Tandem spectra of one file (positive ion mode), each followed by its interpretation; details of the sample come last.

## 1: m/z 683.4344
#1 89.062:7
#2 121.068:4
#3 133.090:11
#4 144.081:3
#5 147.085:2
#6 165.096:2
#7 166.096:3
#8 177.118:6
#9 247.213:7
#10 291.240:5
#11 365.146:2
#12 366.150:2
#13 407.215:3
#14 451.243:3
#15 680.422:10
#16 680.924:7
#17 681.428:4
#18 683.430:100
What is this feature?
Tentative composition C35H64NaO11+. This scan alone may not settle the call. Elutes at 7.0 min.

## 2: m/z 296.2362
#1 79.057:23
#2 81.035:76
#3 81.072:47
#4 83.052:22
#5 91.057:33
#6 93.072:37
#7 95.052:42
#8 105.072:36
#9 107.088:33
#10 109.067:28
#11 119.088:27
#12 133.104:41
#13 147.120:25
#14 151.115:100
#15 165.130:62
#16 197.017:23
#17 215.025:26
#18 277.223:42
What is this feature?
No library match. No confident formula. By mass alone: 165.130 C11H17O+, 93.072 C7H9+, 81.035 C5H5O+. Elutes at 6.8 min.

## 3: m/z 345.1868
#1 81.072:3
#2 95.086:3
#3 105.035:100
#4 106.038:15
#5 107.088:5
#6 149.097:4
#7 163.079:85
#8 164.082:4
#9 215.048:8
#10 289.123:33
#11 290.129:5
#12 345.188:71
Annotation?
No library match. Ranked ion formulas (unconfirmed): C16H29N2O4S+ (90% of fragment height). Mass differences fit C4H8 to 289.123. Elutes at 6.5 min.

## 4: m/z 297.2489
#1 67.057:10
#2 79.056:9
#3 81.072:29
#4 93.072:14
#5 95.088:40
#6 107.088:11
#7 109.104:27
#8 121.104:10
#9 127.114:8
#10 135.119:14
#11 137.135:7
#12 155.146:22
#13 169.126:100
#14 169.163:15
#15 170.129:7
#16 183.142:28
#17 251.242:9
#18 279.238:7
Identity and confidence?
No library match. No confident formula. By mass alone: 93.072 C7H9+, 81.072 C6H9+, 79.056 C6H7+. Elutes at 7.1 min.

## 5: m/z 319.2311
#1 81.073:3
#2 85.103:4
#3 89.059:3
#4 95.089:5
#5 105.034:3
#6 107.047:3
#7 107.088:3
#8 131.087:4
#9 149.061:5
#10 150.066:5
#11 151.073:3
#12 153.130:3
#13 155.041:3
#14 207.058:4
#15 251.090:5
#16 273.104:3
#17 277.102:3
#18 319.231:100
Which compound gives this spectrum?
Tentative composition C20H31O3+. This scan alone may not settle the call. Elutes at 7.1 min.

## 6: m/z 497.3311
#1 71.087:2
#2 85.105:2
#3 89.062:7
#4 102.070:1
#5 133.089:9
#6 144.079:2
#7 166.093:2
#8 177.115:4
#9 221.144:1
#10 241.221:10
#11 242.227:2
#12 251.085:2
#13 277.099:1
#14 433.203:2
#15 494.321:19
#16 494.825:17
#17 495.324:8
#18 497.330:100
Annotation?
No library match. No confident formula. By mass alone: 89.062 C4H9O2+, 71.087 C5H11+. Often a marker: 89.062 (polyethylene glycol unit); isomers are possible. Elutes at 7.2 min.

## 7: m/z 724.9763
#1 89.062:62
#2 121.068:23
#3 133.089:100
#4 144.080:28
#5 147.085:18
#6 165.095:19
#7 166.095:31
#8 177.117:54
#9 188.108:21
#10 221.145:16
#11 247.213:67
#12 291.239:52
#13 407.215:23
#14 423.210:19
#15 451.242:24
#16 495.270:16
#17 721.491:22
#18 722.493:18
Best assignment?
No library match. No confident formula. Elutes at 7.0 min.

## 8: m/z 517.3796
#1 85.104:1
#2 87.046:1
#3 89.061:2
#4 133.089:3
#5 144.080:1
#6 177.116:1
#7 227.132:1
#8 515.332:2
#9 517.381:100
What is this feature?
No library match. No confident formula. By mass alone: 89.061 C4H9O2+, 87.046 C4H7O2+. Often a marker: 89.061 (polyethylene glycol unit); isomers are possible. Elutes at 7.1 min.

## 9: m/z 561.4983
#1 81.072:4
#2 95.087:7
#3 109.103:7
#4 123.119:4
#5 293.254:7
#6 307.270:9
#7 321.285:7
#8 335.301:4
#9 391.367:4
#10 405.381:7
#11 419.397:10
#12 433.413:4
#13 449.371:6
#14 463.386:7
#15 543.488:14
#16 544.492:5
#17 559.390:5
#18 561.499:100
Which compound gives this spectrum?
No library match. No confident formula. Mass differences fit H2O to 543.488. By mass alone: 123.119 C9H15+, 109.103 C8H13+, 95.087 C7H11+, 81.072 C6H9+. Elutes at 6.9 min.

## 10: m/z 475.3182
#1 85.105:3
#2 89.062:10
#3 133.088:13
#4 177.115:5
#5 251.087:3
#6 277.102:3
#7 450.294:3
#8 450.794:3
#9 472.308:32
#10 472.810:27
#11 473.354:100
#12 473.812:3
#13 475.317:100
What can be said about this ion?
Tentative composition C27H43N2O5+. The call may need more than this one scan. Elutes at 7.2 min.

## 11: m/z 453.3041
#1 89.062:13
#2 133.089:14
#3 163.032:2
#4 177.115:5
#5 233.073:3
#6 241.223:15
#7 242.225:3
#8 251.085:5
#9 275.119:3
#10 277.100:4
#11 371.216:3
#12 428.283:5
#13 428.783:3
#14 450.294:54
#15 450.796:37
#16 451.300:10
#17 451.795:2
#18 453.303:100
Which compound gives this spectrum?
Tentative composition C22H45O9+. The call may need more than this one scan. Much of the strong signal is not assigned to this ion. Elutes at 7.2 min.

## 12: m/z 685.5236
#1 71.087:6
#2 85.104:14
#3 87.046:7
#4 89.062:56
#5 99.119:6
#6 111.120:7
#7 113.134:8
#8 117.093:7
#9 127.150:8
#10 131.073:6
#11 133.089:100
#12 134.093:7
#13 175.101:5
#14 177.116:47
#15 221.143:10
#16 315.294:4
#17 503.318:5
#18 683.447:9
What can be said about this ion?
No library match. No confident formula. By mass alone: 127.150 C9H19+, 113.134 C8H17+, 99.119 C7H15+, 87.046 C4H7O2+, 71.087 C5H11+. Elutes at 7.3 min.

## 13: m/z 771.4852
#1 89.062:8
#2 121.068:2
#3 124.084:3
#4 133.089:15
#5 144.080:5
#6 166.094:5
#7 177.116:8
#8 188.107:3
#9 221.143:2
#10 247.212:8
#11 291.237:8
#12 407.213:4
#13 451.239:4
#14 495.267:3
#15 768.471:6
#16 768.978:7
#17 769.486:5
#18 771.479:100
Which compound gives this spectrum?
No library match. No confident formula. By mass alone: 89.062 C4H9O2+. Often a marker: 89.062 (polyethylene glycol unit); isomers are possible. Elutes at 6.9 min.

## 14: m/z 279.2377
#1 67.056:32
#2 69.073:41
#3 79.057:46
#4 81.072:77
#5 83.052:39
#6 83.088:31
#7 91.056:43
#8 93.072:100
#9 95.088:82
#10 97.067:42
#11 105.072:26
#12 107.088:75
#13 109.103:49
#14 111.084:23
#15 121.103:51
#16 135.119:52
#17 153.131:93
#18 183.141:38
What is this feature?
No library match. No confident formula. Elutes at 7.1 min.

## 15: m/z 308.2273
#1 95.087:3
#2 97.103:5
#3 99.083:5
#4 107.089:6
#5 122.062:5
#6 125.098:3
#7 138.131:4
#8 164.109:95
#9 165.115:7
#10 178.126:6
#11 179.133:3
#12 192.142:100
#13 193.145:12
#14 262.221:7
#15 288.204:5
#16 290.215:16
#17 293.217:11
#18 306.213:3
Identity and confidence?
C18H30NO3+; most likely C18H29NO3 as [M+H]+. No structure assigned. Elutes at 6.3 min.

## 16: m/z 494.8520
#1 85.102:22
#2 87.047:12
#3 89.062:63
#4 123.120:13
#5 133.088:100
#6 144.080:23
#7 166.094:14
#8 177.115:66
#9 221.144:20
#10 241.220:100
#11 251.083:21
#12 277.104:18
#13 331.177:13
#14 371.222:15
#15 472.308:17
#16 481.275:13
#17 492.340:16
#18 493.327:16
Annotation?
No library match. No confident formula. By mass alone: 85.102 C6H13+. Elutes at 7.2 min.

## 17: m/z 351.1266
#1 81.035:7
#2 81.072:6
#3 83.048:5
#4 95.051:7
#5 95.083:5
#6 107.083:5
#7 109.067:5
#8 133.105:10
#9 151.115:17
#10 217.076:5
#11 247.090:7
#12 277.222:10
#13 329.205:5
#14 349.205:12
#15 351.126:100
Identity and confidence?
Tentative composition C21H19O5+. This scan alone may not settle the call. Elutes at 6.4 min.

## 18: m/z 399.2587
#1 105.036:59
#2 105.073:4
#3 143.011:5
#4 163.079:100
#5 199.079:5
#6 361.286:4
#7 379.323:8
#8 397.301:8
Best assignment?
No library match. Ranked ion formulas (unconfirmed): C22H39O4S+ (69% of fragment height). Elutes at 6.9 min.

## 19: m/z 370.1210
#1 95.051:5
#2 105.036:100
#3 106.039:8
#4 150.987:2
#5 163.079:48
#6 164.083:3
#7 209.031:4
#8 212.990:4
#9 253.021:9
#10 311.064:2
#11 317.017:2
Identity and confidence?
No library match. No confident formula. Elutes at 6.8 min.

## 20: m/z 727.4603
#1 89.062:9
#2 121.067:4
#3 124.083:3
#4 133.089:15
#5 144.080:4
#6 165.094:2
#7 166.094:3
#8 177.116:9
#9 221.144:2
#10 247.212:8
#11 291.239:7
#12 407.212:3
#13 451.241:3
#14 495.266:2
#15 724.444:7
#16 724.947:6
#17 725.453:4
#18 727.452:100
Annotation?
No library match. No confident formula. By mass alone: 89.062 C4H9O2+. Often a marker: 89.062 (polyethylene glycol unit); isomers are possible. Elutes at 6.9 min.

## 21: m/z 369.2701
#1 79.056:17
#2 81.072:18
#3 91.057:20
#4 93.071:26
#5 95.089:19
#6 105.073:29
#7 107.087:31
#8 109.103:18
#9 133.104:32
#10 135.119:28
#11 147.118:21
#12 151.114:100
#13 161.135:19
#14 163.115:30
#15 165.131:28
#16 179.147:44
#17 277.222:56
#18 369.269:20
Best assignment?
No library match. No confident formula. By mass alone: 135.119 C10H15+, 109.103 C8H13+, 107.087 C8H11+, 93.071 C7H9+, 81.072 C6H9+, 79.056 C6H7+. Elutes at 6.3 min.

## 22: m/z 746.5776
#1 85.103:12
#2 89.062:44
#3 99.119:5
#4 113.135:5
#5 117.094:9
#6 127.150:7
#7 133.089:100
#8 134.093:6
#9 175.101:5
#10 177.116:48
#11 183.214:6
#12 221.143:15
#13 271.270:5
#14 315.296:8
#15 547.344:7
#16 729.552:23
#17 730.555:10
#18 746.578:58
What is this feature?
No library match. No confident formula. Mass differences fit NH3 to 729.552. By mass alone: 127.150 C9H19+, 113.135 C8H17+, 99.119 C7H15+, 89.062 C4H9O2+, 85.103 C6H13+. Often a marker: 89.062 (polyethylene glycol unit); isomers are possible. Elutes at 7.3 min.

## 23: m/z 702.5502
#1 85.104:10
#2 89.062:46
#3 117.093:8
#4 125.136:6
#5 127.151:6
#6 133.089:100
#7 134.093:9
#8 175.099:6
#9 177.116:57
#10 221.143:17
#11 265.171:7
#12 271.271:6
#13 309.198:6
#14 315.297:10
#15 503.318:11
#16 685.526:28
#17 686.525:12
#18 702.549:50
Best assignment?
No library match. Ranked ion formulas (unconfirmed): C39H76NO9+ (83% of fragment height). Mass differences fit NH3 to 685.526. By mass alone: 117.093 C6H13O2+, 89.062 C4H9O2+. Often a marker: 89.062 (polyethylene glycol unit); isomers are possible. Elutes at 7.2 min.

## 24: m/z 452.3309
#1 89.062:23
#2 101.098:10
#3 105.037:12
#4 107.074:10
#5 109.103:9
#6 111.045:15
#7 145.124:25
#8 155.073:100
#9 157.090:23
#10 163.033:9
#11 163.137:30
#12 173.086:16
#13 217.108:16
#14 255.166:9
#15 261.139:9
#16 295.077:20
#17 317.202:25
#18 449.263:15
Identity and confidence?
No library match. No confident formula. By mass alone: 109.103 C8H13+, 101.098 C6H13O+, 89.062 C4H9O2+. Often a marker: 89.062 (polyethylene glycol unit); isomers are possible. Elutes at 6.7 min.

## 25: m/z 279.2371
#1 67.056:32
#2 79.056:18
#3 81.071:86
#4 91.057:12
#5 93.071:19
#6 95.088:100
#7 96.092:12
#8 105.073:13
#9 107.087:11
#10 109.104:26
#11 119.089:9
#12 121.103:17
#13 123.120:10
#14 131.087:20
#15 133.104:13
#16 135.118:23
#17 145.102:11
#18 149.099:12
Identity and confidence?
Likely the lipid FA 18:3 (C18H30O2, [M+H]+). Confidence 0.79. Elutes at 6.6 min.
Fragment ions: 67.056: C5H7+; 79.056: C6H7+; 81.071: C6H9+; 93.071: C7H9+; 95.088: C7H11+; 107.087: C8H11+; 121.103: C9H13+; 131.087: C10H11+; 133.104: C10H13+; 135.118: C10H15+; 145.102: C11H13+

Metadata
Species: Homo sapiens
MS platform: maXis
Preparation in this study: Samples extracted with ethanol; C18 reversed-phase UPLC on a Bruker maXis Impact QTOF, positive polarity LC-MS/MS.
Material: oral cavity swab
Clinical group: healthy late preterm infant
Method: C18 RP-UPLC maXis Impact positive mode
Tags: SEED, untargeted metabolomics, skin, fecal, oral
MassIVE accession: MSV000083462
